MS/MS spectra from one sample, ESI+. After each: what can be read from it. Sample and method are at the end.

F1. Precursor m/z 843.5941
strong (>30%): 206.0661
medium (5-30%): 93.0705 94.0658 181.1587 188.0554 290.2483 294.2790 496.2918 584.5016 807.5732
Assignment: Losses from the precursor: 2 H2O to 807.5732. Fragments with one fitting formula: 94.0658 C6H8N+. Eluted at 716 s.

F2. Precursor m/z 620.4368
strong (>30%): 104.1074 588.4102 [C31H58NO9+] 620.4359 [C32H62NO10+ precursor]
medium (5-30%): 91.0548 [C7H7+] 93.0704 [C7H9+] 97.1016 [C7H13+] 132.1021 290.2480 [C19H32NO+] 294.2790 [C19H36NO+] 584.5022
Assignment: Tentative composition C32H62NO10+. This spectrum alone may not be enough to confirm it. (p = 0.61). Eluted at 717 s.

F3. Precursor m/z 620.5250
strong (>30%): 104.1074 [C5H14NO+] 290.2480 [C19H32NO+] 294.2791 [C19H36NO+] 584.5038 [C38H66NO3+] 588.4103
medium (5-30%): 91.0546 [C7H7+] 93.0704 [C7H9+] 132.1019 [C6H14NO2+] 181.1586 [C12H21O+] 554.4934 [C37H64NO2+]
Assignment: A weak lead: Cer 38:4;O4, C38H69NO5, [M+H]+. (p = 0.53). Eluted at 717 s.

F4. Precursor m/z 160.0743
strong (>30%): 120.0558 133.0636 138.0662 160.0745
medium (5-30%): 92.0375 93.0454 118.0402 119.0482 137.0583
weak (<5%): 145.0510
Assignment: Losses from the precursor: HCN to 133.0636. Fragments with one fitting formula: 120.0558 C6H6N3+, 118.0402 C6H4N3+. Eluted at 718 s.

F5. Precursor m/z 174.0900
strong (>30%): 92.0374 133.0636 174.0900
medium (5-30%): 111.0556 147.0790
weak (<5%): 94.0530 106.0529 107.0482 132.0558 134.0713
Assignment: Losses from the precursor: HCN to 147.0790. Fragments with one fitting formula: 134.0713 C7H8N3+, 132.0558 C7H6N3+. Eluted at 718 s.

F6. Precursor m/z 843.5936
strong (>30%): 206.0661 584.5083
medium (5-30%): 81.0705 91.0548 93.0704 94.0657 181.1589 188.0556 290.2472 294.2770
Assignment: Fragments with one fitting formula: 94.0657 C6H8N+, 93.0704 C7H9+, 91.0548 C7H7+. Eluted at 722 s.

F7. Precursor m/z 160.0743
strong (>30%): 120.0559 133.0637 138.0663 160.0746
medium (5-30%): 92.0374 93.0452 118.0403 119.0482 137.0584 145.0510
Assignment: Losses from the precursor: HCN to 133.0637. Fragments with one fitting formula: 145.0510 C7H5N4+, 120.0559 C6H6N3+, 118.0403 C6H4N3+, 93.0452 C5H5N2+. Eluted at 723 s.

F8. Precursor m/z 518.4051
strong (>30%): 104.1074 [C5H14NO+] 518.4052 [C28H56NO7+ precursor]
medium (5-30%): 132.1020 [C6H14NO2+]
weak (<5%): 86.0970
Assignment: [M+H]+ of C28H55NO7; a weak lead is LDGCC 18:0, CCCCCCCCCCCCCCCCCC(=O)OCC(O)COC(OCC[N+](C)(C)C)C(=O)[O-] or something close to it. (p = 0.61). Eluted at 725 s.
Candidates for C28H55NO7 [M+H]+, with the chance of each: LDGCC 18:0, CCCCCCCCCCCCCCCCCC(=O)OCC(O)COC(OCC[N+](C)(C)C)C(=O)[O-]: 61%; other: 39%

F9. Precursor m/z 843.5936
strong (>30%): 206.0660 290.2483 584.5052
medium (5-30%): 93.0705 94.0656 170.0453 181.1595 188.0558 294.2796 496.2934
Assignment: Fragments with one fitting formula: 170.0453 C7H8NO4+, 94.0656 C6H8N+, 93.0705 C7H9+. Eluted at 728 s.

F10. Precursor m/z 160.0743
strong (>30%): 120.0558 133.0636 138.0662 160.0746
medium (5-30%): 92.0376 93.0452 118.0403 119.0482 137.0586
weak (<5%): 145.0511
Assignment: Losses from the precursor: HCN to 133.0636. Fragments with one fitting formula: 120.0558 C6H6N3+, 118.0403 C6H4N3+, 93.0452 C5H5N2+. Eluted at 729 s.

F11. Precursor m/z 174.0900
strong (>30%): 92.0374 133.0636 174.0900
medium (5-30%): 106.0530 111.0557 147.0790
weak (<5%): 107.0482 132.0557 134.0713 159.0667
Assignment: Losses from the precursor: HCN to 147.0790. Fragments with one fitting formula: 134.0713 C7H8N3+, 132.0557 C7H6N3+. Eluted at 729 s.

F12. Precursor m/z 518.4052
strong (>30%): 104.1074 [C5H14NO+] 518.4052 [C28H56NO7+ precursor]
medium (5-30%): 132.1020 [C6H14NO2+]
weak (<5%): 86.0970
Assignment: [M+H]+ of C28H55NO7; a weak lead is LDGCC 18:0, CCCCCCCCCCCCCCCCCC(=O)OCC(O)COC(OCC[N+](C)(C)C)C(=O)[O-] or something close to it. (p = 0.61). Eluted at 730 s.
Candidates for C28H55NO7 [M+H]+, with the chance of each: LDGCC 18:0, CCCCCCCCCCCCCCCCCC(=O)OCC(O)COC(OCC[N+](C)(C)C)C(=O)[O-]: 61%; other: 39%

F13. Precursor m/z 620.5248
strong (>30%): 91.0548 [C7H7+] 93.0704 [C7H9+] 94.0657 [C6H8N+] 97.1017 [C7H13+] 104.1074 [C5H14NO+] 181.1586 [C12H21O+] 290.2477 [C19H32NO+] 294.2790 [C19H36NO+] 584.5039 [C38H66NO3+] 588.4100
Assignment: A weak lead: Cer 38:4;O4, C38H69NO5, [M+H]+. (p = 0.54). Eluted at 734 s.

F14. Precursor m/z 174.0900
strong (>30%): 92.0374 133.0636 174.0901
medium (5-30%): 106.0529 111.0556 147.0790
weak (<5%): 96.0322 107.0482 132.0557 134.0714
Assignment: Losses from the precursor: HCN to 147.0790. Fragments with one fitting formula: 134.0714 C7H8N3+, 132.0557 C7H6N3+. Eluted at 735 s.

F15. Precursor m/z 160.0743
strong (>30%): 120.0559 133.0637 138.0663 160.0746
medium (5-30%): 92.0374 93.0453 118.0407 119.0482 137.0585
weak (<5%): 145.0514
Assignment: Losses from the precursor: HCN to 133.0637. Fragments with one fitting formula: 120.0559 C6H6N3+, 93.0453 C5H5N2+. Eluted at 735 s.

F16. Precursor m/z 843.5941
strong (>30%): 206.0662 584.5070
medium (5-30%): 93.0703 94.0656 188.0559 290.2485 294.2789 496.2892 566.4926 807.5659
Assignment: Fragments with one fitting formula: 94.0656 C6H8N+, 93.0703 C7H9+. Eluted at 736 s.

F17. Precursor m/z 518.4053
strong (>30%): 104.1074 [C5H14NO+] 518.4051 [C28H56NO7+ precursor]
medium (5-30%): 132.1020 [C6H14NO2+]
weak (<5%): 86.0970
Assignment: [M+H]+ of C28H55NO7; a weak lead is LDGCC 18:0, CCCCCCCCCCCCCCCCCC(=O)OCC(O)COC(OCC[N+](C)(C)C)C(=O)[O-] or something close to it. (p = 0.61). Eluted at 736 s.
Candidates for C28H55NO7 [M+H]+, with the chance of each: LDGCC 18:0, CCCCCCCCCCCCCCCCCC(=O)OCC(O)COC(OCC[N+](C)(C)C)C(=O)[O-]: 61%; other: 39%

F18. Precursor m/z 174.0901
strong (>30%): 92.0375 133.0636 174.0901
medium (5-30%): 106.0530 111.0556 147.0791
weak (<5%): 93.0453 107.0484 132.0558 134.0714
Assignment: Losses from the precursor: HCN to 147.0791. Fragments with one fitting formula: 134.0714 C7H8N3+, 132.0558 C7H6N3+. Eluted at 740 s.

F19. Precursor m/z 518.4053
strong (>30%): 104.1074 [C5H14NO+] 518.4050 [C28H56NO7+ precursor]
medium (5-30%): 132.1020 [C6H14NO2+]
weak (<5%): 86.0970
Assignment: [M+H]+ of C28H55NO7; a weak lead is LDGCC 18:0, CCCCCCCCCCCCCCCCCC(=O)OCC(O)COC(OCC[N+](C)(C)C)C(=O)[O-] or something close to it. (p = 0.61). Eluted at 742 s.
Candidates for C28H55NO7 [M+H]+, with the chance of each: LDGCC 18:0, CCCCCCCCCCCCCCCCCC(=O)OCC(O)COC(OCC[N+](C)(C)C)C(=O)[O-]: 61%; other: 39%

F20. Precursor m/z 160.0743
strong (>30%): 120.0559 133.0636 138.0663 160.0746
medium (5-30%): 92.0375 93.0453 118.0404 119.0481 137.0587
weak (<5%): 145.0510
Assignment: Losses from the precursor: HCN to 133.0636. Fragments with one fitting formula: 120.0559 C6H6N3+, 118.0404 C6H4N3+, 93.0453 C5H5N2+. Eluted at 742 s.

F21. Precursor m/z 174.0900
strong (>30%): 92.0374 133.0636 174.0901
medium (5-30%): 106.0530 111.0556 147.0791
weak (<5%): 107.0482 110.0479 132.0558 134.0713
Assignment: Losses from the precursor: HCN to 147.0791. Fragments with one fitting formula: 134.0713 C7H8N3+, 132.0558 C7H6N3+. Eluted at 745 s.

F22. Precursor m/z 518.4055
strong (>30%): 104.1074 [C5H14NO+] 518.4052 [C28H56NO7+ precursor]
medium (5-30%): 132.1020 [C6H14NO2+]
weak (<5%): 86.0969 341.8269
Assignment: [M+H]+ of C28H55NO7; a weak lead is LDGCC 18:0, CCCCCCCCCCCCCCCCCC(=O)OCC(O)COC(OCC[N+](C)(C)C)C(=O)[O-] or something close to it. (p = 0.61). Eluted at 747 s.
Candidates for C28H55NO7 [M+H]+, with the chance of each: LDGCC 18:0, CCCCCCCCCCCCCCCCCC(=O)OCC(O)COC(OCC[N+](C)(C)C)C(=O)[O-]: 61%; other: 39%

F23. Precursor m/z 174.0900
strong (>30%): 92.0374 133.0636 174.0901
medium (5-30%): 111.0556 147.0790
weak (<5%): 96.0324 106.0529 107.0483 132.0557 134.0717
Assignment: Losses from the precursor: HCN to 147.0790. Fragments with one fitting formula: 134.0717 C7H8N3+, 132.0557 C7H6N3+. Eluted at 750 s.

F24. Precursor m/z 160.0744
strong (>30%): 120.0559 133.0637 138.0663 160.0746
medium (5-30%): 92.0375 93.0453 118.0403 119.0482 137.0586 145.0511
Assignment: Losses from the precursor: HCN to 133.0637. Fragments with one fitting formula: 145.0511 C7H5N4+, 120.0559 C6H6N3+, 118.0403 C6H4N3+, 93.0453 C5H5N2+. Eluted at 750 s.

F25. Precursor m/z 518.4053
strong (>30%): 104.1074 [C5H14NO+] 518.4053 [C28H56NO7+ precursor]
medium (5-30%): 132.1020 [C6H14NO2+]
weak (<5%): 86.0970
Assignment: [M+H]+ of C28H55NO7; a weak lead is LDGCC 18:0, CCCCCCCCCCCCCCCCCC(=O)OCC(O)COC(OCC[N+](C)(C)C)C(=O)[O-] or something close to it. (p = 0.61). Eluted at 752 s.
Candidates for C28H55NO7 [M+H]+, with the chance of each: LDGCC 18:0, CCCCCCCCCCCCCCCCCC(=O)OCC(O)COC(OCC[N+](C)(C)C)C(=O)[O-]: 61%; other: 39%

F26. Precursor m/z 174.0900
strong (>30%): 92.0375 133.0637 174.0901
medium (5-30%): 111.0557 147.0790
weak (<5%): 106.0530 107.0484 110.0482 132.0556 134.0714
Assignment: Losses from the precursor: HCN to 147.0790. Fragments with one fitting formula: 134.0714 C7H8N3+, 132.0556 C7H6N3+. Eluted at 756 s.

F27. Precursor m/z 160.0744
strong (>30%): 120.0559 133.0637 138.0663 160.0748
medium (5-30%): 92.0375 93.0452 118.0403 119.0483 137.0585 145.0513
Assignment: Losses from the precursor: HCN to 133.0637. Fragments with one fitting formula: 145.0513 C7H5N4+, 120.0559 C6H6N3+, 118.0403 C6H4N3+, 93.0452 C5H5N2+. Eluted at 757 s.

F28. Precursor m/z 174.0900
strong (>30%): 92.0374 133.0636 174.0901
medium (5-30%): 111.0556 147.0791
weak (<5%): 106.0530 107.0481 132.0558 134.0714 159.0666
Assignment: Losses from the precursor: HCN to 147.0791. Fragments with one fitting formula: 134.0714 C7H8N3+, 132.0558 C7H6N3+. Eluted at 761 s.

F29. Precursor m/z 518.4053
strong (>30%): 104.1074 [C5H14NO+] 518.4050 [C28H56NO7+ precursor]
medium (5-30%): 132.1020 [C6H14NO2+]
weak (<5%): 86.0970
Assignment: [M+H]+ of C28H55NO7; a weak lead is LDGCC 18:0, CCCCCCCCCCCCCCCCCC(=O)OCC(O)COC(OCC[N+](C)(C)C)C(=O)[O-] or something close to it. (p = 0.61). Eluted at 763 s.
Candidates for C28H55NO7 [M+H]+, with the chance of each: LDGCC 18:0, CCCCCCCCCCCCCCCCCC(=O)OCC(O)COC(OCC[N+](C)(C)C)C(=O)[O-]: 61%; other: 39%

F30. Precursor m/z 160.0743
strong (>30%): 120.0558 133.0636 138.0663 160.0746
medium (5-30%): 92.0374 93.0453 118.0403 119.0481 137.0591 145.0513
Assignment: Losses from the precursor: HCN to 133.0636. Fragments with one fitting formula: 145.0513 C7H5N4+, 120.0558 C6H6N3+, 118.0403 C6H4N3+, 93.0453 C5H5N2+. Eluted at 763 s.

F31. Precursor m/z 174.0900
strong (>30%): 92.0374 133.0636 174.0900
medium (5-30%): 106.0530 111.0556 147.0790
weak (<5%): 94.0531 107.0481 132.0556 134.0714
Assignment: Losses from the precursor: HCN to 147.0790. Fragments with one fitting formula: 134.0714 C7H8N3+, 132.0556 C7H6N3+. Eluted at 766 s.

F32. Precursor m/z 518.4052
strong (>30%): 104.1074 [C5H14NO+] 518.4048 [C28H56NO7+ precursor]
medium (5-30%): 132.1020 [C6H14NO2+]
weak (<5%): 86.0970
Assignment: [M+H]+ of C28H55NO7; a weak lead is LDGCC 18:0, CCCCCCCCCCCCCCCCCC(=O)OCC(O)COC(OCC[N+](C)(C)C)C(=O)[O-] or something close to it. (p = 0.61). Eluted at 768 s.
Candidates for C28H55NO7 [M+H]+, with the chance of each: LDGCC 18:0, CCCCCCCCCCCCCCCCCC(=O)OCC(O)COC(OCC[N+](C)(C)C)C(=O)[O-]: 61%; other: 39%

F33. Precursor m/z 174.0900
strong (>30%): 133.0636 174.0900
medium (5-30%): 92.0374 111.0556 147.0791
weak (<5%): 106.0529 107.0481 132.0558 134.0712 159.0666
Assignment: Losses from the precursor: HCN to 147.0791. Fragments with one fitting formula: 159.0666 C8H7N4+, 134.0712 C7H8N3+, 132.0558 C7H6N3+. Eluted at 772 s.

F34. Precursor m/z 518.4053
strong (>30%): 104.1074 [C5H14NO+] 518.4053 [C28H56NO7+ precursor]
medium (5-30%): 132.1020 [C6H14NO2+]
weak (<5%): 86.0971
Assignment: [M+H]+ of C28H55NO7; a weak lead is LDGCC 18:0, CCCCCCCCCCCCCCCCCC(=O)OCC(O)COC(OCC[N+](C)(C)C)C(=O)[O-] or something close to it. (p = 0.61). Eluted at 773 s.
Candidates for C28H55NO7 [M+H]+, with the chance of each: LDGCC 18:0, CCCCCCCCCCCCCCCCCC(=O)OCC(O)COC(OCC[N+](C)(C)C)C(=O)[O-]: 61%; other: 39%

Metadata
Source given for the study: environmental samples
Acquired on: Q Exactive
This injection: material: seawater dissolved organic matter; setting: sea foam; extract: PPL solid-phase extraction; method: positive mode
Project: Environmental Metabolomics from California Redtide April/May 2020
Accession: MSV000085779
